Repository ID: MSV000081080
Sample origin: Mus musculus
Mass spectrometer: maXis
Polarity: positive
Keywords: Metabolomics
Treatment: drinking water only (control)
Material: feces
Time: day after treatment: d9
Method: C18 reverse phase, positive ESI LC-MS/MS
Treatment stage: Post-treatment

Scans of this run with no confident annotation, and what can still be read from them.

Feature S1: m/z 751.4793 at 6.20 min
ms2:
  751.4801: 1.000  # C36H72NaO14+ (precursor)
  749.4314: 0.015
  681.4594: 0.012
  680.4623: 0.047
  679.4600: 0.158
  675.4301: 0.012
  636.2844: 0.011
  481.2171: 0.008
  439.2480: 0.024
  438.2990: 0.009
  438.1960: 0.011
  437.1912: 0.018
  414.2627: 0.009
  376.3259: 0.009
  365.2632: 0.010  # C20H38NaO4+
  365.1340: 0.009
  363.2182: 0.010  # C21H31O5+
  362.2388: 0.016
  361.2318: 0.021
  360.2388: 0.013
  359.2156: 0.029
  359.1765: 0.012
  357.2758: 0.011
  338.2559: 0.009
  337.2016: 0.013  # C19H29O5+
  336.2173: 0.014
  335.2169: 0.034
  251.1829: 0.009  # C12H27O5+
  237.1868: 0.011
  207.0846: 0.008  # C8H15O6+
  164.1086: 0.008
  151.0670: 0.010
  147.1538: 0.009
  147.1201: 0.009
  137.0590: 0.052  # C8H9O2+
  95.0871: 0.009
Interpretation: Ion formula probably C36H72NaO14+. Another ion of the same compound would help confirm this.

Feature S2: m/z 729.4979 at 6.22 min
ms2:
  727.3638: 0.047
  726.4365: 0.038
  493.2446: 0.034
  486.7231: 0.033
  463.2251: 0.034
  437.1979: 0.075
  415.2884: 0.034
  414.2650: 0.048
  413.2678: 0.039
  403.2364: 0.041
  378.6974: 0.035
  367.2376: 0.035
  355.2584: 0.039
  341.2122: 0.051  # C22H29O3+
  339.2517: 0.170  # C20H35O4+
  339.1921: 0.048
  338.2386: 0.074
  337.2331: 0.443
  336.2217: 0.271
  335.2184: 1.000  # C20H31O4+
  334.2054: 0.036
  333.1963: 0.035
  317.2060: 0.034
  305.1916: 0.052
  267.2058: 0.035
  236.1210: 0.036
  233.1759: 0.039
  175.1317: 0.056  # C9H19O3+
  167.1043: 0.046
  132.0727: 0.035
  131.0704: 0.713  # C6H11O3+
  119.0925: 0.035
  117.0906: 0.179  # C6H13O2+
  110.0819: 0.034
  103.0737: 0.108
  101.0956: 0.036
Interpretation: Ion formula probably C36H73O14+.
Chance of each structure for C36H72O14 [M+H]+: CC(O)COC(C)COC(C)COC(C)COC(C)COC(C)COC(C)COC(C)COC(C)COC(C)COC(C)COCCC(=O)O (0.17); CC(O)COC(C)COC(C)COC(C)COC(C)COC(C)COC(C)COC(C)COC(C)COC(C)COC(C)COC(C)C(=O)O (in silico) (0.11); none of these (0.72)

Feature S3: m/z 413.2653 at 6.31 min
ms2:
  413.2640: 1.000  # C24H38NaO4+ (precursor)
  397.3065: 0.113
  368.2185: 0.090
  358.3470: 0.068
  358.2746: 0.076
  357.2763: 0.087
  261.1855: 0.070  # C17H25O2+
  255.2099: 0.116  # C19H27+
  247.1701: 0.062  # C16H23O2+
  243.2115: 0.062  # C18H27+
  241.1944: 0.068  # C18H25+
  237.2198: 0.074
  235.1673: 0.083
  215.1766: 0.080
  214.1659: 0.084
  213.1660: 0.087
  201.1645: 0.063  # C15H21+
  191.1073: 0.089  # C12H15O2+
  181.1164: 0.070
  163.1464: 0.079
  161.1355: 0.124
  159.1149: 0.120
  158.0907: 0.066
  157.1015: 0.075  # C12H13+
  135.0785: 0.122  # C7H12NaO+
  131.0845: 0.070  # C10H11+
  121.0990: 0.078
  119.0857: 0.328  # C9H11+
  111.0414: 0.063  # C4H8NaO2+
  109.1014: 0.062  # C8H13+
  107.0832: 0.114
  105.0717: 0.109
  96.0919: 0.063
  92.0545: 0.063
  87.0452: 0.072
  79.0100: 0.065
Interpretation: Ion formula probably C24H38NaO4+.
Chance of each structure for C24H38O4 [M+Na]+: Apocholic acid, CC(CCC(=O)O)C1CCC2=C3CCC4CC(O)CCC4(C)C3CC(O)C21C (0.27); none of these (0.73)

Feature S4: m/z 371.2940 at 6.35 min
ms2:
  355.2598: 0.593  # C24H35O2+ (loss of CH4)
  337.2518: 0.613  # C24H33O+ (loss of CH6O)
  285.2203: 0.478  # C20H29O+ (loss of C5H10O)
  247.1721: 0.303
  241.1909: 0.338
  227.1797: 0.401  # C17H23+
  215.1785: 0.942  # C16H23+
  213.1616: 0.532
  211.1477: 0.606  # C16H19+
  203.1430: 0.288  # C14H19O+
  201.1657: 0.505
  199.1478: 0.418  # C15H19+
  185.1327: 0.459  # C14H17+
  183.1185: 0.286
  177.1293: 0.307
  175.1104: 0.307  # C12H15O+
  173.1322: 0.409  # C13H17+
  171.1138: 0.416
  161.1335: 0.649
  159.1181: 0.875
  157.1014: 0.331  # C12H13+
  149.1331: 0.611  # C11H17+
  148.1194: 0.454
  147.1159: 1.000  # C11H15+
  145.0998: 0.582  # C11H13+
  143.0893: 0.325
  135.1159: 0.526  # C10H15+
  133.1016: 0.979  # C10H13+
  131.0854: 0.615  # C10H11+
  123.0791: 0.282  # C8H11O+
  121.1022: 0.479
  119.0853: 0.937  # C9H11+
  109.0993: 0.355
  107.0860: 0.866  # C8H11+
  105.0704: 0.550  # C8H9+
  95.0885: 0.418
Interpretation: Tentatively Methyl Deoxycholate, COC(=O)CCC(C)C1CCC2C3CCC4CC(O)CCC4(C)C3CC(O)C12C or a related isomer (C25H42O4, [M+H-2H2O]+). Likely class: Steroids and steroid derivatives.
Chance of each structure: Methyl Deoxycholate, COC(=O)CCC(C)C1CCC2C3CCC4CC(O)CCC4(C)C3CC(O)C12C as [M+H-2H2O]+ (0.07); COC1CCC2(C)C(CCC3C2CC(O)C2(C)C(C(C)CCC(=O)O)CCC32)C1 as [M+H-2H2O]+ (0.07); COC(=O)CCC(C)C1CCC2C3CCC4C=CCCC4(C)C3CC(O)C12C as [M+H-H2O]+ (0.05); COC1CC2C(CCC3CC(O)CCC32C)C2CCC(C(C)CCC(=O)O)C12C as [M+H-2H2O]+ (0.04); CC1CC2CC(O)CCC2(C)C2CC(O)C3(C)C(C(C)CCC(=O)O)CCC3C12 as [M+H-2H2O]+ (0.03); none of these (0.74)

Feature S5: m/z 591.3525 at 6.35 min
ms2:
  589.3348: 0.047
  503.3164: 0.032
  489.2700: 0.046
  477.2862: 0.044
  476.2900: 0.087  # C29H38N3O3+
  439.2285: 0.042
  419.2379: 0.058  # C31H31O+
  365.2364: 0.060
  364.2531: 0.034
  364.2077: 0.084
  363.2043: 0.587
  337.2172: 0.081
  336.2123: 0.292
  335.2104: 1.000  # C22H27N2O+
  318.1966: 0.039
  301.1546: 0.095  # C17H21N2O3+
  275.2060: 0.033
  269.1057: 0.040  # C19H13N2+
  255.2020: 0.039
  251.1248: 0.042
  250.1254: 0.034
  229.1562: 0.094
  223.1325: 0.142
  222.1273: 0.708  # C16H16N+
  217.1581: 0.032
  192.0814: 0.032
  190.9342: 0.033
  189.1469: 0.134
  188.1432: 0.638  # C13H18N+
  184.1015: 0.041
  173.1173: 0.035
  147.0573: 0.036
  130.0659: 0.106  # C9H8N+
  120.0791: 0.033
  116.0694: 0.085
  95.0871: 0.031
Interpretation: Ion formula probably C34H47N4O5+.

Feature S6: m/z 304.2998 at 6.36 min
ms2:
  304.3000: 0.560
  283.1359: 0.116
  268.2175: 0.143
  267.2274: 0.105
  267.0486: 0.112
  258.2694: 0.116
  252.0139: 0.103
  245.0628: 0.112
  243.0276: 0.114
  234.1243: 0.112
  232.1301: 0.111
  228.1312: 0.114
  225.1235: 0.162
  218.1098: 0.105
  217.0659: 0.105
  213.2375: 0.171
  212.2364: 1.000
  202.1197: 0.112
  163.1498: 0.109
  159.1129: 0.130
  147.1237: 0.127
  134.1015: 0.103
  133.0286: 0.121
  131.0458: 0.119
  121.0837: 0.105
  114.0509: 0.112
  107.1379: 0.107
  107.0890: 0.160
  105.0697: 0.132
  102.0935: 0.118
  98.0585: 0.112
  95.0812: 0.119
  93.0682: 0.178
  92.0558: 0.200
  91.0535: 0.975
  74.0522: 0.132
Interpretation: Tentatively Benzododecinium, CCCCCCCCCCCC[N+](C)(C)Cc1ccccc1 or a related isomer (C21H38N, [M]+). Some main peaks are unassigned, so the spectrum may be mixed.

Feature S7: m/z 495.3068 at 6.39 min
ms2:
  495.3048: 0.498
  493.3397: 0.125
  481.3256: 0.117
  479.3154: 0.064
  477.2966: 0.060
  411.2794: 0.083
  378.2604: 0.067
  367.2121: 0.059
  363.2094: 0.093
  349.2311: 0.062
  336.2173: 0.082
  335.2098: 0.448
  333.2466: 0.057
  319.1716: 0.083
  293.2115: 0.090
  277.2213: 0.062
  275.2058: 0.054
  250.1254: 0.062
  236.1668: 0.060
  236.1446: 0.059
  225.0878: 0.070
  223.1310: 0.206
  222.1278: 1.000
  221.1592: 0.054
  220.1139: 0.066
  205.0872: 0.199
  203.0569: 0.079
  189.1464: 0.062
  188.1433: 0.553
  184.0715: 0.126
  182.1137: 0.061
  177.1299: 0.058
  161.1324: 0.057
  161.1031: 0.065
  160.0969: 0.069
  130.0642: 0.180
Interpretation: Low-mass fragments fit 161.1324 C12H17+. No formula scored well. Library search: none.

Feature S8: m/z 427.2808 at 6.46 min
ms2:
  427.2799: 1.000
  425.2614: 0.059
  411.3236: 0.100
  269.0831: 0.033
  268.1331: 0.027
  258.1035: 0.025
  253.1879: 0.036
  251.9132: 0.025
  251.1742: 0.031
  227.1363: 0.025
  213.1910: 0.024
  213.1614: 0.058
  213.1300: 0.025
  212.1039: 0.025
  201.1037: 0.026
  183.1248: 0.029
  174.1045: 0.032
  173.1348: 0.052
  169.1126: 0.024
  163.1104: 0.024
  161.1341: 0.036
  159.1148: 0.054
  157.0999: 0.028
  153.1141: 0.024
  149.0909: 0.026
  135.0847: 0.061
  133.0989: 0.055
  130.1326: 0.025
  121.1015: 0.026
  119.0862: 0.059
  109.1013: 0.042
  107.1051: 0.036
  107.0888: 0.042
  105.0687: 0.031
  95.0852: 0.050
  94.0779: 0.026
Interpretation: Composition C25H40NaO4+; not identified further. Another ion of the same compound would help confirm this.

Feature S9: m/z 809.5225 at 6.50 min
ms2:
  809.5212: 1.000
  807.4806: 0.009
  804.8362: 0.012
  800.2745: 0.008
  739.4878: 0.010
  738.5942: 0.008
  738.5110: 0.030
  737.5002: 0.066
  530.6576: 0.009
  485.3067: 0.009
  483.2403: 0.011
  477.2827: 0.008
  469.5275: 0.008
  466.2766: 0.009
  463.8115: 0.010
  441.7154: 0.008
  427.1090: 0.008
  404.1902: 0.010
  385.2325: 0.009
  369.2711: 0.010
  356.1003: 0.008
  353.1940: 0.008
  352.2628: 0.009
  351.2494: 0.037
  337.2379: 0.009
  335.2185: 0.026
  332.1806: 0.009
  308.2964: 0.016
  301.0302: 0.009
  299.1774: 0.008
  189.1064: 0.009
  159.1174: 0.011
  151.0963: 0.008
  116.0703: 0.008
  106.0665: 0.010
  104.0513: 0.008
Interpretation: Low-mass fragments fit 159.1174 C12H15+, 116.0703 C5H10NO2+. No formula scored well. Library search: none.

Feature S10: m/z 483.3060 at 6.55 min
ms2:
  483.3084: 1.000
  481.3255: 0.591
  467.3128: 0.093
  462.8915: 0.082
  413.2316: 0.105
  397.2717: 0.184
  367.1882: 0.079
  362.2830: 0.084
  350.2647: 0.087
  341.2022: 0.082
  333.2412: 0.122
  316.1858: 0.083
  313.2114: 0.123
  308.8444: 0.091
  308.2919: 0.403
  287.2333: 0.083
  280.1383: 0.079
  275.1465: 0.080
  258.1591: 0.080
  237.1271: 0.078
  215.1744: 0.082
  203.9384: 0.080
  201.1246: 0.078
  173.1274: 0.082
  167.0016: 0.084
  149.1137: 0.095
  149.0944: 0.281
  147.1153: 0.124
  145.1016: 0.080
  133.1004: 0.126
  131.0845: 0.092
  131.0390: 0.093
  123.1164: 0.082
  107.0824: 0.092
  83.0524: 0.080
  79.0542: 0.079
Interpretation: Low-mass fragments fit 145.1016 C11H13+, 133.1004 C10H13+, 123.1164 C9H15+, 79.0542 C6H7+. No formula scored well. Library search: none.

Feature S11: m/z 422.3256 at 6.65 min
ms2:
  373.2728: 0.175  # C24H37O3+ (loss of CH7NO)
  370.2801: 0.061
  369.2784: 0.204  # C25H37O2+ (loss of 2 H2O + NH3)
  356.2655: 0.113
  355.2617: 0.654  # C24H35O2+ (loss of CH9NO2)
  338.2552: 0.061
  337.2509: 0.297  # C24H33O+ (loss of CH11NO3)
  319.2410: 0.105  # C24H31+
  310.2602: 0.267
  309.2568: 1.000  # C23H33+
  259.1671: 0.075
  255.1743: 0.069
  245.1548: 0.130
  241.1965: 0.064
  229.1582: 0.061  # C16H21O+
  227.1780: 0.070  # C17H23+
  227.1423: 0.068  # C16H19O+
  215.1792: 0.258  # C16H23+
  213.1629: 0.174  # C16H21+
  201.1637: 0.140  # C15H21+
  199.1483: 0.154  # C15H19+
  187.1478: 0.119  # C14H19+
  185.1329: 0.060  # C14H17+
  175.1463: 0.073
  173.1320: 0.068  # C13H17+
  161.1327: 0.103  # C12H17+
  159.1148: 0.122
  149.1315: 0.151  # C11H17+
  149.0961: 0.173  # C10H13O+
  147.1159: 0.105  # C11H15+
  145.1010: 0.345  # C11H13+
  135.1179: 0.073
  121.1019: 0.069  # C9H13+
  115.0740: 0.058  # C6H11O2+
  107.0846: 0.103  # C8H11+
  105.0695: 0.092  # C8H9+
Interpretation: [M+NH4]+ of C25H40O4; probably methyl (3alpha)-3-hydroxy-12-oxocholan-24-oate, COC(=O)CCC(C)C1CCC2C3CCC4CC(O)CCC4(C)C3CC(=O)C12C or a near isomer. Likely class: Steroids and steroid derivatives.
Chance of each structure for C25H40O4 [M+NH4]+: methyl (3alpha)-3-hydroxy-12-oxocholan-24-oate, COC(=O)CCC(C)C1CCC2C3CCC4CC(O)CCC4(C)C3CC(=O)C12C (0.35); COC1CCC2(C)C(CCC3C2CC(=O)C2(C)C(C(C)CCC(=O)O)CCC32)C1 (0.09); COC(=O)CCC(C)C1CCC2C3CCC4CCCCC4(C)C3C(O)C(=O)C12C (0.03); none of these (0.53)

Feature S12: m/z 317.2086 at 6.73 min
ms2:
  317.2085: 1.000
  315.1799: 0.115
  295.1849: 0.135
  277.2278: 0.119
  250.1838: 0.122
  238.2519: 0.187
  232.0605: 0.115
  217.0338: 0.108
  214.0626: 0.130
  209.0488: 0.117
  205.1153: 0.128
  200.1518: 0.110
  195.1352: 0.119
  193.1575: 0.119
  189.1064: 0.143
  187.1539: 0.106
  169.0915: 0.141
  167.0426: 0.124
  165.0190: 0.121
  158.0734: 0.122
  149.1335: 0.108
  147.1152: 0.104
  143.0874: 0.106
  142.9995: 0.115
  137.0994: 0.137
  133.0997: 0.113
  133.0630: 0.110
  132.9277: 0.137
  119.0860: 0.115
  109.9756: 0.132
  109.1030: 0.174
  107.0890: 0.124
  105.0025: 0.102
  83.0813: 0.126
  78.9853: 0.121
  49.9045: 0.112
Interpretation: Ion formula probably C18H30NaO3+. This scan alone may not settle the call. Some main peaks are unassigned, so the spectrum may be mixed.

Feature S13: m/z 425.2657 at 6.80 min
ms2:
  425.2648: 1.000  # C25H38NaO4+ (precursor)
  407.3325: 0.026
  373.2778: 0.034
  355.2812: 0.027
  349.1444: 0.031
  309.2607: 0.036
  243.2086: 0.026
  225.0759: 0.025
  221.1563: 0.024
  215.1785: 0.024  # C16H23+
  213.1579: 0.034
  201.1600: 0.025
  199.1471: 0.031  # C15H19+
  191.1028: 0.037  # C10H16NaO2+
  189.1627: 0.029  # C14H21+
  189.1256: 0.026
  173.1298: 0.029
  171.1194: 0.041
  163.1459: 0.038
  161.1346: 0.024
  159.1154: 0.028  # C12H15+
  157.1924: 0.027
  157.1038: 0.041
  151.0765: 0.033
  149.1315: 0.037  # C11H17+
  149.0959: 0.095  # C10H13O+
  147.1171: 0.044  # C11H15+
  145.1023: 0.073
  143.0851: 0.024  # C11H11+
  137.1367: 0.027
  135.1163: 0.045  # C10H15+
  133.1013: 0.056  # C10H13+
  121.0986: 0.032
  107.0874: 0.041
  95.0850: 0.024  # C7H11+
  85.0407: 0.025
Interpretation: Ion formula probably C25H38NaO4+. This scan alone may not settle the call.

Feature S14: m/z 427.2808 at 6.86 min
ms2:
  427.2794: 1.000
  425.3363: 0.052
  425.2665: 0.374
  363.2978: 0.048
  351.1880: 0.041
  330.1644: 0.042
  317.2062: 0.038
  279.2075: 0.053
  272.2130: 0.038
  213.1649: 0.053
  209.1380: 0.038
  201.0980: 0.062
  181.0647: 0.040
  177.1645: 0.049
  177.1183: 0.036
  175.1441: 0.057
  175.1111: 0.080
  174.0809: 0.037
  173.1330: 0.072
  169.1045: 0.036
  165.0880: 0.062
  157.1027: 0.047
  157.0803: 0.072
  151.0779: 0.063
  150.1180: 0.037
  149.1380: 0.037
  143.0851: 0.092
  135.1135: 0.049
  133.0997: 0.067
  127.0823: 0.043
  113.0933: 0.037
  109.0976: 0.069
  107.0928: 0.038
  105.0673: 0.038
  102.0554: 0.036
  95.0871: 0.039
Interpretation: Composition C25H40NaO4+; not identified further. Another ion of the same compound would help confirm this.

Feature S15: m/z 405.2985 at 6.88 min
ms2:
  355.2617: 0.269  # C24H35O2+ (loss of CH6O2)
  337.2533: 0.198  # C24H33O+ (loss of CH8O3)
  327.2679: 0.153  # C23H35O+ (loss of C2H6O3)
  325.2509: 0.373  # C23H33O+ (loss of C2H8O3)
  317.2196: 0.150
  310.2627: 0.128
  309.2564: 1.000  # C23H33+ (loss of C2H8O4)
  259.1697: 0.139  # C17H23O2+
  245.1599: 0.169
  241.1899: 0.205
  229.1568: 0.129  # C16H21O+
  227.1795: 0.216  # C17H23+
  227.1388: 0.194
  215.1793: 0.382  # C16H23+
  213.1647: 0.377  # C16H21+
  211.1487: 0.201  # C16H19+
  201.1638: 0.230  # C15H21+
  200.1514: 0.140
  199.1494: 0.191
  189.1619: 0.160
  187.1476: 0.237  # C14H19+
  185.1326: 0.128  # C14H17+
  173.1334: 0.219  # C13H17+
  161.1314: 0.234  # C12H17+
  159.1167: 0.258  # C12H15+
  157.1016: 0.212  # C12H13+
  149.1332: 0.156  # C11H17+
  148.1205: 0.131
  147.1165: 0.541  # C11H15+
  146.1057: 0.178
  145.0993: 0.588
  135.1177: 0.163  # C10H15+
  133.1035: 0.235
  121.0998: 0.278  # C9H13+
  107.0854: 0.162  # C8H11+
  95.0852: 0.195  # C7H11+
Interpretation: [M+H]+ of C25H40O4; best candidate, uncertain: methyl (3alpha)-3-hydroxy-12-oxocholan-24-oate, COC(=O)CCC(C)C1CCC2C3CCC4CC(O)CCC4(C)C3CC(=O)C12C. Likely class: Steroids and steroid derivatives.
Chance of each structure for C25H40O4 [M+H]+: methyl (3alpha)-3-hydroxy-12-oxocholan-24-oate, COC(=O)CCC(C)C1CCC2C3CCC4CC(O)CCC4(C)C3CC(=O)C12C (0.58); 7b-Hydroxy-3-oxo-5b-cholan-24-oate, COC(=O)CCC(C)C1CCC2C3C(O)CC4CC(=O)CCC4(C)C3CCC12C (0.07); COC(=O)CCC(C)C1CCC2C3CCC4CCCCC4(C)C3C(O)C(=O)C12C (0.07); COC1CCC2(C)C(CCC3C2CC(=O)C2(C)C(C(C)CCC(=O)O)CCC32)C1 (0.03); none of these (0.25)

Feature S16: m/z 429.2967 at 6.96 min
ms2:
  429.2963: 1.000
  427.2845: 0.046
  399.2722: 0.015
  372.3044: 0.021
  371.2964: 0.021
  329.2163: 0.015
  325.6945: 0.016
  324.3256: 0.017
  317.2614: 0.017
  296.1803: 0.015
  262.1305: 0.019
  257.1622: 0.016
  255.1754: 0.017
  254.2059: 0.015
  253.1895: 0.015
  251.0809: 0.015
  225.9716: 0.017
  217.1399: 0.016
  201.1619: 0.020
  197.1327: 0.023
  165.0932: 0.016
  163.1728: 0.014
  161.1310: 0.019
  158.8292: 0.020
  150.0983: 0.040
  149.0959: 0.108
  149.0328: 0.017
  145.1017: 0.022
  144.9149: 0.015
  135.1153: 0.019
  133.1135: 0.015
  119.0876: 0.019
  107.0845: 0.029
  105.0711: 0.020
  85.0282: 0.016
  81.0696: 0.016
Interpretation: Ion formula probably C27H41O4+. This scan alone may not settle the call.
